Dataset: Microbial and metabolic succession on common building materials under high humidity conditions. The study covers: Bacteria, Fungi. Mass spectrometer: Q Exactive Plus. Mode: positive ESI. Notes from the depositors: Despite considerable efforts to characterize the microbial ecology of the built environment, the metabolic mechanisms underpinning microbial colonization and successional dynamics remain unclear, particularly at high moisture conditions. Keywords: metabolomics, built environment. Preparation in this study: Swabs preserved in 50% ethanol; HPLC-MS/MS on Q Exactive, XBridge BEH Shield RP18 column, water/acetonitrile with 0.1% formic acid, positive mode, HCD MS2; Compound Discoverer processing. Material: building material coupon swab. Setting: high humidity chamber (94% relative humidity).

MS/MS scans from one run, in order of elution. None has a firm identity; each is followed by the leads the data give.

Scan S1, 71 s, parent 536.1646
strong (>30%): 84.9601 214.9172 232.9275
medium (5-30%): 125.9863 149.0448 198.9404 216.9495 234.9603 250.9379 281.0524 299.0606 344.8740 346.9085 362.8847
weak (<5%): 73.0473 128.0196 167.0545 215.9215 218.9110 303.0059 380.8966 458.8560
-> Likely siloxane background ion. This scan alone may not settle the call. Estimated probability 0.93.

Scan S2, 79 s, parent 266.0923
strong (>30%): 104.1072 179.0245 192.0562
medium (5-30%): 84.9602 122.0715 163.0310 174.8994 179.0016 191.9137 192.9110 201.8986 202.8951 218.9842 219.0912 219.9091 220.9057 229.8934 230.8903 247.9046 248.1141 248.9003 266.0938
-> [M+Na]+ of C10H17N3O2S; best candidate, uncertain: S-methyl-ergothioneine, CSc1ncc(CC(C(=O)[O-])[N+](C)(C)C)[nH]1. Another ion of the same compound would help confirm this. Estimated probability 0.66.
Peak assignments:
104.1072 = C5H14NO+
122.0715 = C6H8N3+
163.0310 = C6H8N2NaS+
179.0245 = C6H8N2NaOS+
192.0562 = C7H11N3NaS+
266.0938 = C10H17N3NaO2S+ (precursor)

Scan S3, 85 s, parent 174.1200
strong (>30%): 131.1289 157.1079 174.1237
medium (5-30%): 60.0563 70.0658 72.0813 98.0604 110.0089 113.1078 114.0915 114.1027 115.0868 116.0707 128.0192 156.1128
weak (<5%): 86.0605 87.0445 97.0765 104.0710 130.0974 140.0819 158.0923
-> Fragments with one fitting formula: 113.1078 C6H13N2+. No formula scored well. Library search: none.

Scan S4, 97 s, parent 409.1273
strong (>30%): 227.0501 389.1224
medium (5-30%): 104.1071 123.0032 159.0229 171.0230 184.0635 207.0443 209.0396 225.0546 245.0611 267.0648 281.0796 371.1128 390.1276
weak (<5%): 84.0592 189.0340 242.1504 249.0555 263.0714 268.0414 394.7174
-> Precursor loses HF to 389.1224. Fragments with one fitting formula: 104.1071 C5H14NO+. No formula scored well. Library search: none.

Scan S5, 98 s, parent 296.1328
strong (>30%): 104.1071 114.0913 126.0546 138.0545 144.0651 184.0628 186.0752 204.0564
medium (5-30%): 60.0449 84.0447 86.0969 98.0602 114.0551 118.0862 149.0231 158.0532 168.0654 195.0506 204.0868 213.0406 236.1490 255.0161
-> Tentative composition C11H22NO8+. Estimated probability 0.61.
Chance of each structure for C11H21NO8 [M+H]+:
0.15 CC(=O)NC1C(OCC(O)CO)OC(CO)C(O)C1O
0.11 CC(=O)NC1C(OC(CO)CO)OC(CO)C(O)C1O
0.74 none of these
Peak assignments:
60.0449 = C2H6NO+
84.0447 = C4H6NO+
86.0969 = C5H12N+
98.0602 = C5H8NO+
104.1071 = C5H14NO+
114.0551 = C5H8NO2+
114.0913 = C6H12NO+
118.0862 = C5H12NO2+
126.0546 = C6H8NO2+
138.0545 = C7H8NO2+
144.0651 = C6H10NO3+
149.0231 = C8H5O3+
168.0654 = C8H10NO3+
186.0752 = C8H12NO4+
195.0506 = C6H11O7+
204.0868 = C8H14NO5+

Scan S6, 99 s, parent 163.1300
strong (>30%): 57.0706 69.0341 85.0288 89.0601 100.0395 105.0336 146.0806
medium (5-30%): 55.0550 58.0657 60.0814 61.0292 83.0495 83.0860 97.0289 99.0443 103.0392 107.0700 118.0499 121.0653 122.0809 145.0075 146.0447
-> Fragments with one fitting formula: 89.0601 C4H9O2+. No formula scored well. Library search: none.

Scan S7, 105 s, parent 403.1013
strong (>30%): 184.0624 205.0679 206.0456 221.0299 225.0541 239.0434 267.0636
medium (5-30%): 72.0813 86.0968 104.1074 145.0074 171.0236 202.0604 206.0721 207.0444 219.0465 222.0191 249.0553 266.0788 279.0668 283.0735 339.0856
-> Fragments with one fitting formula: 104.1074 C5H14NO+, 86.0968 C5H12N+, 72.0813 C4H10N+. No formula scored well. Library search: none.

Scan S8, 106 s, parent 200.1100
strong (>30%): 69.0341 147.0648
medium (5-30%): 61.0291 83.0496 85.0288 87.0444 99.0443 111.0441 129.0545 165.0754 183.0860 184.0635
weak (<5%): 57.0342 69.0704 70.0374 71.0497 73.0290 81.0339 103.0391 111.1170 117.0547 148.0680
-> Fragments with one fitting formula: 83.0496 C5H7O+, 69.0341 C4H5O+. No formula scored well. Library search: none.

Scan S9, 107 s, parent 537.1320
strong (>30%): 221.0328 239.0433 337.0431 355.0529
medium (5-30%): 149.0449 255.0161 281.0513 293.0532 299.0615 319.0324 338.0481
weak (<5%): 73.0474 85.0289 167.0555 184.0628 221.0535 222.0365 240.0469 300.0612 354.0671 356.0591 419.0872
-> Formula candidates: C23H25N2O13+ (score 0.12, explains 95%). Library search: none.

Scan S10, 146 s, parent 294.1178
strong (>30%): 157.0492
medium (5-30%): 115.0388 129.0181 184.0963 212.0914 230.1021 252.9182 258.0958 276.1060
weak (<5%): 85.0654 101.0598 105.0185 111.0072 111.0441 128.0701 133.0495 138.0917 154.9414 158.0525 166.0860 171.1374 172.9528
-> Ion C11H20NO8+, likely [M+H]+ of C11H19NO8; structure open. Estimated probability 0.74.
Peak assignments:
115.0388 = C5H7O3+
129.0181 = C5H5O4+
133.0495 = C5H9O4+
157.0492 = C7H9O4+
166.0860 = C9H12NO2+
184.0963 = C9H14NO3+
212.0914 = C10H14NO4+
230.1021 = C10H16NO5+

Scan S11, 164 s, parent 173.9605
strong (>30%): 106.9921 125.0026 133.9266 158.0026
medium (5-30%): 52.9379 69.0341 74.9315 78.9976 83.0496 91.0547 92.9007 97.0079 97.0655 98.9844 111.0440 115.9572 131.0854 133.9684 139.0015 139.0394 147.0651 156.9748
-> No formula scored well. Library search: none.

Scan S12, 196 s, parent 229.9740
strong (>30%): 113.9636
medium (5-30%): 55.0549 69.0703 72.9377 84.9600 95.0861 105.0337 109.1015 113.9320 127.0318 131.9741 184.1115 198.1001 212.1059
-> No formula scored well. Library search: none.

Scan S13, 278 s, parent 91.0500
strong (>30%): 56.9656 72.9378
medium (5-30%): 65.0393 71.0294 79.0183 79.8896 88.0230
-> No formula scored well. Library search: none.

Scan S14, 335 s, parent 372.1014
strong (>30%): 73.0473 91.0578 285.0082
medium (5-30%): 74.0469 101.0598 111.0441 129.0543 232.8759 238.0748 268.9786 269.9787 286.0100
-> Likely siloxane background ion. Estimated probability 0.95.

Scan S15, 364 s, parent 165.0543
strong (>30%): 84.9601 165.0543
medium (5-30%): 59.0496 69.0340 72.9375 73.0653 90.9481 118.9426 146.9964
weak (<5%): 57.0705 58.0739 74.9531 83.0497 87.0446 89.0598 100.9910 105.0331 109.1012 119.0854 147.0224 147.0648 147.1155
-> Fragments with one fitting formula: 89.0598 C4H9O2+, 87.0446 C4H7O2+, 83.0497 C5H7O+, 73.0653 C4H9O+, 69.0340 C4H5O+, 59.0496 C3H7O+, 57.0705 C4H9+. No formula scored well. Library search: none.
